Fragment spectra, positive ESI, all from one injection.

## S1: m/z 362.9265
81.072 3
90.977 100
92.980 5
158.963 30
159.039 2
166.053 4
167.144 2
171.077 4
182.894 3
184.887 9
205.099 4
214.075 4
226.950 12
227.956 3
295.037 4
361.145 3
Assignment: Reads as inorganic or metal-containing ion. (p = 0.80). RT = 6.9 min

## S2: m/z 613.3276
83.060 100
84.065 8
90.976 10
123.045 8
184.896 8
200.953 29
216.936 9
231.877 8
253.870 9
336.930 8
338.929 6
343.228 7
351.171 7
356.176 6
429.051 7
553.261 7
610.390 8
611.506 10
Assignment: Best ion formula, uncertain: C34H37N12+. A better scan would help confirm this. (p = 0.76). RT = 6.9 min.
Peak formulas, by exact mass: 553.261: C32H29N10+ loss of C2H8N2; 83.060: C4H7N2+

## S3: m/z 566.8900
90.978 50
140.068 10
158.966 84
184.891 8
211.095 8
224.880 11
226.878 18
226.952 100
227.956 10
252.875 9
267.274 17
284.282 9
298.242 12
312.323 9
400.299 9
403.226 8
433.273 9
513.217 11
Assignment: Reads as inorganic or metal-containing ion. A better scan would help confirm this. (p = 0.78). RT = 6.9 min

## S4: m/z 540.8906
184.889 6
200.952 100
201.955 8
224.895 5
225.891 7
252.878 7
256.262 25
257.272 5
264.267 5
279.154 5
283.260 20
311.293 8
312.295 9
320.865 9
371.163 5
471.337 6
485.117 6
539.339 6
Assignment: Reads as inorganic or metal-containing ion. A better scan would help confirm this. (p = 0.70). RT = 6.8 min

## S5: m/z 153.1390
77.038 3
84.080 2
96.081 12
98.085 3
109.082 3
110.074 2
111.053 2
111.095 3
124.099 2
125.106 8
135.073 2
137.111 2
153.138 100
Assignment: Ion formula C9H17N2+; adduct and structure open. A better scan would help confirm this. RT = 6.8 min

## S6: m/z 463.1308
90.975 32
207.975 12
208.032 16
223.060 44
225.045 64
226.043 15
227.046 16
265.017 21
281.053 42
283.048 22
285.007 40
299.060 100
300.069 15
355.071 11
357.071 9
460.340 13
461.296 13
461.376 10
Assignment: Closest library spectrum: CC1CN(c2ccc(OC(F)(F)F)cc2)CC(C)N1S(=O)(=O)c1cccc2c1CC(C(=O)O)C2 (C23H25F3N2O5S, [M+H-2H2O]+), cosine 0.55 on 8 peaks; too weak to name it. RT = 6.8 min

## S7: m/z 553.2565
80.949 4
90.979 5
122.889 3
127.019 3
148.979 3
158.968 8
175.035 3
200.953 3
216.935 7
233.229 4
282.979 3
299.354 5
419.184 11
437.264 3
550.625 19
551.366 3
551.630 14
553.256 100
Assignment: Unassigned. RT = 6.9 min

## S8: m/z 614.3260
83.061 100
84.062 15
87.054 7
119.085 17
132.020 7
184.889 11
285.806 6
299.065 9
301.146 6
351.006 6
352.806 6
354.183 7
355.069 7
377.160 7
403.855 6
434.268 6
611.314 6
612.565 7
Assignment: Small ions: 119.085 C9H11+, 83.061 C4H7N2+. RT = 6.9 min

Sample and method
MS platform: maXis
Medium: fecal culture medium with bile salts
Extract: methanol
Time: 72 h anaerobic incubation
Method: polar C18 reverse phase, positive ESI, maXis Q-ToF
Strain: Bacteroides dorei CL02T12C06
Run type: medium control
Dataset: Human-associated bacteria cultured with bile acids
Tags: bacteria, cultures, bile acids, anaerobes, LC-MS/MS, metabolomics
